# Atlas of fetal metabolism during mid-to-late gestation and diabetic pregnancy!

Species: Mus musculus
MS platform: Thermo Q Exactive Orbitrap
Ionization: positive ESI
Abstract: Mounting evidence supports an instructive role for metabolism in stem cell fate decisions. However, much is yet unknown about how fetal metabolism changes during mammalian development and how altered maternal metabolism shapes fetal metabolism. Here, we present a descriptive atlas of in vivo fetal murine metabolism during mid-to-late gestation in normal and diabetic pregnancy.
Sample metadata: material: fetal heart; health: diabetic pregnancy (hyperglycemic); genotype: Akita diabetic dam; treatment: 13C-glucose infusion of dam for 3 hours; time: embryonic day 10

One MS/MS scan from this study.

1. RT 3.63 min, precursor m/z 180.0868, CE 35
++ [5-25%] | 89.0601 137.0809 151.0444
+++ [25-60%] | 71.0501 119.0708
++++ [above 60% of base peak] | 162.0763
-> [M+H]+ of C6H13NO5; best candidate, uncertain: Glucosamine, NC1C(O)OC(CO)C(O)C1O. Class: Organooxygen compounds. Estimated probability 0.55. The spectrum may be mixed.
Candidates for C6H13NO5 [M+H]+, with the chance of each: Glucosamine, NC1C(O)OC(CO)C(O)C1O: 55% | 5-amino-2,3,4,6-tetrahydroxyhexanal, NC(CO)C(O)C(O)C(O)C=O: 5% | 6-amino-1,3,4,5-tetrahydroxyhexan-2-one, NCC(O)C(O)C(O)C(=O)CO: 4% | none of these: 36%
Assigned peaks: 162.0763 = C6H12NO4+ loss of H2O | 137.0809 = C5H13O4+ loss of HNCO | 119.0708 = C5H11O3+ loss of CH3NO2 | 89.0601 = C4H9O2+ loss of C2H5NO3 | 71.0501 = C4H7O+ loss of C2H7NO4
